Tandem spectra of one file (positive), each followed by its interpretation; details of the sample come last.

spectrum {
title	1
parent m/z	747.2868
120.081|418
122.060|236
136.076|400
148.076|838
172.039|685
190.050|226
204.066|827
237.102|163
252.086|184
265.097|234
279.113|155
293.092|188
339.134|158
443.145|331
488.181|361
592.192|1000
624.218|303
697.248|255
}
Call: Fragments with one fitting formula: 136.076 C8H10NO+, 122.060 C7H8NO+, 120.081 C8H10N+. Commonly read as 136.076 (tyrosine immonium), 120.081 (phenylalanine immonium), though other structures fit. Ranked ion formulas (unconfirmed): C38H43N4O12+ 0.14. Collision energy 27.5.

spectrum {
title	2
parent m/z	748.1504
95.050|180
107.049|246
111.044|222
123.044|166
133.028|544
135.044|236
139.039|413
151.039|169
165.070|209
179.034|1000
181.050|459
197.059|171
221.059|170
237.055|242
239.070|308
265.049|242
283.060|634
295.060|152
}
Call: Ion formula probably C36H30NO17+. Collision energy 27.5.
Assigned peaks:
295.060 C17H11O5+
283.060 C16H11O5+
265.049 C16H9O4+
239.070 C15H11O3+
237.055 C15H9O3+
221.059 C15H9O2+
197.059 C13H9O2+
181.050 C9H9O4+
179.034 C9H7O4+
165.070 C13H9+
151.039 C8H7O3+
139.039 C7H7O3+
135.044 C8H7O2+
133.028 C8H5O2+
123.044 C7H7O2+
111.044 C6H7O2+
107.049 C7H7O+
95.050 C6H7O+

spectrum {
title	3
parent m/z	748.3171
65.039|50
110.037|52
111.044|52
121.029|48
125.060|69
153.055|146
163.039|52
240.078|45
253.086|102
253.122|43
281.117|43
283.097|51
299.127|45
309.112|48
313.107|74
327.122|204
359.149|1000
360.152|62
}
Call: Ion formula probably C37H50NO15+. Collision energy 27.5.
Assigned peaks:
359.149 C20H23O6+
327.122 C19H19O5+
313.107 C18H17O5+
309.112 C19H17O4+
299.127 C18H19O4+
283.097 C17H15O4+
281.117 C18H17O3+
253.122 C17H17O2+
253.086 C16H13O3+
163.039 C9H7O3+
153.055 C8H9O3+
125.060 C7H9O2+
121.029 C7H5O2+
111.044 C6H7O2+
65.039 C5H5+

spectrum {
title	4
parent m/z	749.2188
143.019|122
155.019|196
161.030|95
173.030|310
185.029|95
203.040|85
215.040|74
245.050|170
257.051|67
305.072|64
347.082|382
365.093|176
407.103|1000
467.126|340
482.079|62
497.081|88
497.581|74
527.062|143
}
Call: Ranked ion formulas (unconfirmed): C37H37N2O15+ 0.31. Collision energy 27.5.

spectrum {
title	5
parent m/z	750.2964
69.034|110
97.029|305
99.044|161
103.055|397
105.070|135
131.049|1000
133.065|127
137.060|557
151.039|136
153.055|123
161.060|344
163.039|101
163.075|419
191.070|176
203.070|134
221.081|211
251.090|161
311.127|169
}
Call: Ranked ion formulas (unconfirmed): C36H48NO16+ 0.74. Top candidate: [M+NH4]+ of C36H44O16. Assuming C36H48NO16+: fragments: 311.127 C19H19O4+, 221.081 C12H13O4+, 203.070 C12H11O3+, 191.070 C11H11O3+, 163.075 C10H11O2+, 163.039 C9H7O3+, 161.060 C10H9O2+, 153.055 C8H9O3+, 151.039 C8H7O3+, 137.060 C8H9O2+, 133.065 C9H9O+, 131.049 C9H7O+, 105.070 C8H9+, 103.055 C8H7+, 99.044 C5H7O2+, 97.029 C5H5O2+, 69.034 C4H5O+. Collision energy 27.5.

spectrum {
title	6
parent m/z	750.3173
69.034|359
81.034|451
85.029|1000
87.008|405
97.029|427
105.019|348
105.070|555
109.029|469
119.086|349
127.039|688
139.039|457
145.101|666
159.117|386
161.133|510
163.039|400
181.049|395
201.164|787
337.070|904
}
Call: Ion C33H52NO18+, likely [M+NH4]+ of C33H48O18; structure open. Collision energy 27.5.
Assigned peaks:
337.070 C19H13O6+
201.164 C15H21+
181.049 C9H9O4+
163.039 C9H7O3+
161.133 C12H17+
159.117 C12H15+
145.101 C11H13+
139.039 C7H7O3+
127.039 C6H7O3+
119.086 C9H11+
109.029 C6H5O2+
105.070 C8H9+
105.019 C3H5O4+
97.029 C5H5O2+
87.008 C3H3O3+
85.029 C4H5O2+
81.034 C5H5O+
69.034 C4H5O+

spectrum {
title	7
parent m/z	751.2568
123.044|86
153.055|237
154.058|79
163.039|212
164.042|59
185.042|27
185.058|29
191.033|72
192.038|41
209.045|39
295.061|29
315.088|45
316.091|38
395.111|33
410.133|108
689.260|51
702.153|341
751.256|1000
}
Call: Fragments with one fitting formula: 153.055 C8H9O3+, 123.044 C7H7O2+. Collision energy 27.5.

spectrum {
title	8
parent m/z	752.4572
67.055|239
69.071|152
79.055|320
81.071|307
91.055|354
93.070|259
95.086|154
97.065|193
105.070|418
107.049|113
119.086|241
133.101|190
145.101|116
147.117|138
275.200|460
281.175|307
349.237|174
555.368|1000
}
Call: Ion formula probably C40H66NO12+. Collision energy 27.5.
Assigned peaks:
555.368 C34H51O6+
349.237 C21H33O4+
281.175 C16H25O4+
275.200 C18H27O2+
147.117 C11H15+
145.101 C11H13+
133.101 C10H13+
119.086 C9H11+
107.049 C7H7O+
105.070 C8H9+
97.065 C6H9O+
95.086 C7H11+
93.070 C7H9+
91.055 C7H7+
81.071 C6H9+
79.055 C6H7+
69.071 C5H9+
67.055 C5H7+

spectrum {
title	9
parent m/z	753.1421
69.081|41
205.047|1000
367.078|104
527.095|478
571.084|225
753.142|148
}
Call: Ion formula probably C37H30NaO16+. Collision energy 27.5.
Assigned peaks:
753.142 C37H30NaO16+ precursor
571.084 C28H20NaO12+
527.095 C27H20NaO10+
367.078 C18H16NaO7+
205.047 C9H10NaO4+

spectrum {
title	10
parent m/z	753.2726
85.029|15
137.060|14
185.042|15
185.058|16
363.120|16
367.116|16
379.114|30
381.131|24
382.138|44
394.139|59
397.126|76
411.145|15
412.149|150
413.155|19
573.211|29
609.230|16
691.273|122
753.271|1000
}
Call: Ion formula probably C37H46NaO15+. Collision energy 27.5.
Assigned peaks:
753.271 C37H46NaO15+ precursor
691.273 C36H44NaO12+
609.230 C31H38NaO11+
573.211 C31H34NaO9+
412.149 C21H25NaO7+•
411.145 C23H23O7+
397.126 C20H22NaO7+
394.139 C21H23NaO6+•
382.138 C20H23NaO6+•
381.131 C20H22NaO6+
367.116 C19H20NaO6+
363.120 C20H20NaO5+
185.058 C10H10NaO2+
185.042 C6H10NaO5+
137.060 C8H9O2+
85.029 C4H5O2+

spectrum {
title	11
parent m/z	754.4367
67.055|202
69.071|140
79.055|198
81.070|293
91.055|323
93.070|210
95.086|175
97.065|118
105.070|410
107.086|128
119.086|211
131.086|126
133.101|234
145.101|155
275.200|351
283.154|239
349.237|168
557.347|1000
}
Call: Ion C39H64NO13+, likely [M+NH4]+ of C39H60O13; structure open. Collision energy 27.5.
Assigned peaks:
557.347 C33H49O7+
349.237 C21H33O4+
283.154 C15H23O5+
275.200 C18H27O2+
145.101 C11H13+
133.101 C10H13+
131.086 C10H11+
119.086 C9H11+
107.086 C8H11+
105.070 C8H9+
97.065 C6H9O+
95.086 C7H11+
93.070 C7H9+
91.055 C7H7+
81.070 C6H9+
79.055 C6H7+
69.071 C5H9+
67.055 C5H7+

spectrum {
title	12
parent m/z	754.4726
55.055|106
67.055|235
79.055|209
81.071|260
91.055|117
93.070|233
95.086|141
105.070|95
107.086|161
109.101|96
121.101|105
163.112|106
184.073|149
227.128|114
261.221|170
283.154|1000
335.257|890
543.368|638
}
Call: Fragments with one fitting formula: 163.112 C11H15O+, 121.101 C9H13+, 109.101 C8H13+, 107.086 C8H11+, 105.070 C8H9+, 95.086 C7H11+, 93.070 C7H9+, 91.055 C7H7+, 81.071 C6H9+, 79.055 C6H7+. Ranked ion formulas (unconfirmed): C40H68NO12+ 0.48. Collision energy 27.5.

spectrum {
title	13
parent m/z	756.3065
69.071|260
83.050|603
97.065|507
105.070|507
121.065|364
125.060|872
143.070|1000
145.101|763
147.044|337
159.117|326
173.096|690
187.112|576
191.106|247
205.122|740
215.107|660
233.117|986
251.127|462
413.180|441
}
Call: Ion C35H50NO17+, likely [M+NH4]+ of C35H46O17; structure open. Collision energy 27.5.
Assigned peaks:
413.180 C20H29O9+
251.127 C14H19O4+
233.117 C14H17O3+
215.107 C14H15O2+
205.122 C13H17O2+
191.106 C12H15O2+
187.112 C13H15O+
173.096 C12H13O+
159.117 C12H15+
147.044 C9H7O2+
145.101 C11H13+
143.070 C7H11O3+
125.060 C7H9O2+
121.065 C8H9O+
105.070 C8H9+
97.065 C6H9O+
83.050 C5H7O+
69.071 C5H9+

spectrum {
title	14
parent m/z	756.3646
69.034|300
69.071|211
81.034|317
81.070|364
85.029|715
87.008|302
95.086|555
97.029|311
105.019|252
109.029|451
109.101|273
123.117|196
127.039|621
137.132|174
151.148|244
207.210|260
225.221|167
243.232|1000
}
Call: Fragments with one fitting formula: 151.148 C11H19+, 137.132 C10H17+, 127.039 C6H7O3+, 123.117 C9H15+, 109.101 C8H13+, 109.029 C6H5O2+, 105.019 C3H5O4+, 97.029 C5H5O2+, 95.086 C7H11+, 87.008 C3H3O3+, 85.029 C4H5O2+, 81.070 C6H9+, 81.034 C5H5O+. Collision energy 27.5.

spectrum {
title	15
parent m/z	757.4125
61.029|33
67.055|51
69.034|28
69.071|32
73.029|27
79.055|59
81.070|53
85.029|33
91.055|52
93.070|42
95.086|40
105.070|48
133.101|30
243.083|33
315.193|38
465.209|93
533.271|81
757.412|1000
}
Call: Fragments with one fitting formula: 133.101 C10H13+, 105.070 C8H9+, 95.086 C7H11+, 93.070 C7H9+, 91.055 C7H7+, 85.029 C4H5O2+, 81.070 C6H9+, 79.055 C6H7+. Commonly read as 91.055 (benzyl or tropylium), though other structures fit. Collision energy 27.5.

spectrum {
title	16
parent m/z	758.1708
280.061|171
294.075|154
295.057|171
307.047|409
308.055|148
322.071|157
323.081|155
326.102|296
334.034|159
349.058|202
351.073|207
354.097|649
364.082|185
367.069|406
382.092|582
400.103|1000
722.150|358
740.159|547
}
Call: Losses from the precursor: 2 H2O to 722.150. Collision energy 27.5.

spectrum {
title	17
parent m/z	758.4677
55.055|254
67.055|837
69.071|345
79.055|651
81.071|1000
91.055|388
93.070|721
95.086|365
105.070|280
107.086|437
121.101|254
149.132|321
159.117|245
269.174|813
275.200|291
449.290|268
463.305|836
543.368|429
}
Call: Ion formula probably C39H68NO13+. Collision energy 27.5.
Assigned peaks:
463.305 C27H43O6+
449.290 C26H41O6+
275.200 C18H27O2+
269.174 C15H25O4+
159.117 C12H15+
149.132 C11H17+
121.101 C9H13+
107.086 C8H11+
105.070 C8H9+
95.086 C7H11+
93.070 C7H9+
91.055 C7H7+
81.071 C6H9+
79.055 C6H7+
69.071 C5H9+
67.055 C5H7+
55.055 C4H7+

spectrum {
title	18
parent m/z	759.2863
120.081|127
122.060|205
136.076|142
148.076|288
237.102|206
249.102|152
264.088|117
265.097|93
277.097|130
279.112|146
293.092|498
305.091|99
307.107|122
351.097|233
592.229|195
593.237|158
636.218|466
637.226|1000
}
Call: Fragments with one fitting formula: 136.076 C8H10NO+, 122.060 C7H8NO+, 120.081 C8H10N+. Collision energy 27.5.

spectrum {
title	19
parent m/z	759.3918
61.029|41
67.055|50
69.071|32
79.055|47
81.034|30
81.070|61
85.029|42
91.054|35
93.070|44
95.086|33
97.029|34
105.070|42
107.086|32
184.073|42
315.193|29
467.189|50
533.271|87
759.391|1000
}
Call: Fragments with one fitting formula: 107.086 C8H11+, 105.070 C8H9+, 97.029 C5H5O2+, 95.086 C7H11+, 93.070 C7H9+, 91.054 C7H7+, 85.029 C4H5O2+, 81.070 C6H9+. Commonly read as 91.054 (benzyl or tropylium), though other structures fit. Collision energy 27.5.

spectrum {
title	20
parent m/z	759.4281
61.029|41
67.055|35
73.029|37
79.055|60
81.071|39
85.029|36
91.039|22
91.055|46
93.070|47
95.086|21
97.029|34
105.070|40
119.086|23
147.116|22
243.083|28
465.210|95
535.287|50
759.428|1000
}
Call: Ion C40H64NaO12+, likely [M+Na]+ of C40H64O12; structure open. Collision energy 27.5.
Assigned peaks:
759.428 C40H64NaO12+ precursor
535.287 C27H44NaO9+
465.210 C22H34NaO9+
147.116 C11H15+
119.086 C9H11+
105.070 C8H9+
97.029 C5H5O2+
95.086 C7H11+
93.070 C7H9+
91.055 C7H7+
91.039 C3H7O3+
85.029 C4H5O2+
81.071 C6H9+
79.055 C6H7+
73.029 C3H5O2+
67.055 C5H7+
61.029 C2H5O2+

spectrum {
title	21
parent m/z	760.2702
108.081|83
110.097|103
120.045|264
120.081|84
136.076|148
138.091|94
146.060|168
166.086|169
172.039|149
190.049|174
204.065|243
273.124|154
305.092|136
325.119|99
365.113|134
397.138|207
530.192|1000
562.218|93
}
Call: Fragments with one fitting formula: 138.091 C8H12NO+, 136.076 C8H10NO+, 120.081 C8H10N+, 110.097 C7H12N+, 108.081 C7H10N+. Collision energy 27.5.

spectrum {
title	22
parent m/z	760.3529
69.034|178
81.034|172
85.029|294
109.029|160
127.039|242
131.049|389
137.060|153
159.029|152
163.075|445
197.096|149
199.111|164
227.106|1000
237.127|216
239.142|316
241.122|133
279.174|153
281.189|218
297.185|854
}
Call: Fragments with one fitting formula: 127.039 C6H7O3+, 109.029 C6H5O2+, 85.029 C4H5O2+, 81.034 C5H5O+. Collision energy 27.5.

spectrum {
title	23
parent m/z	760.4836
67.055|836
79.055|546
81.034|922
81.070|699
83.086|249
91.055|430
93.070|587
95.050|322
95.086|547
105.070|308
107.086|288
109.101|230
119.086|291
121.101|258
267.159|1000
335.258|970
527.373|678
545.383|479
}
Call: Fragments with one fitting formula: 121.101 C9H13+, 119.086 C9H11+, 109.101 C8H13+, 107.086 C8H11+, 105.070 C8H9+, 95.086 C7H11+, 95.050 C6H7O+, 93.070 C7H9+, 91.055 C7H7+, 83.086 C6H11+, 81.070 C6H9+, 81.034 C5H5O+, 79.055 C6H7+. Commonly read as 91.055 (benzyl or tropylium), though other structures fit. Collision energy 27.5.

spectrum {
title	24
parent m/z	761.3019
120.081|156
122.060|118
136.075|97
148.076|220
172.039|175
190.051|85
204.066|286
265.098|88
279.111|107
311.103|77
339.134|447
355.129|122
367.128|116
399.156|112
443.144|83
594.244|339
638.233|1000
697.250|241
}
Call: Fragments with one fitting formula: 136.075 C8H10NO+, 122.060 C7H8NO+, 120.081 C8H10N+. Commonly read as 120.081 (phenylalanine immonium), though other structures fit. Collision energy 27.5.

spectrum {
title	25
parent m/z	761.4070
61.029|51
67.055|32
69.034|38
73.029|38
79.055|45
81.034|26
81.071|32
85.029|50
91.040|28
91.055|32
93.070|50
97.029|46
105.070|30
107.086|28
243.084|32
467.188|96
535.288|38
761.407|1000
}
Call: Fragments with one fitting formula: 107.086 C8H11+, 105.070 C8H9+, 97.029 C5H5O2+, 93.070 C7H9+, 91.055 C7H7+, 91.040 C3H7O3+, 85.029 C4H5O2+, 81.034 C5H5O+, 79.055 C6H7+. Commonly read as 91.055 (benzyl or tropylium), though other structures fit. Collision energy 27.5.
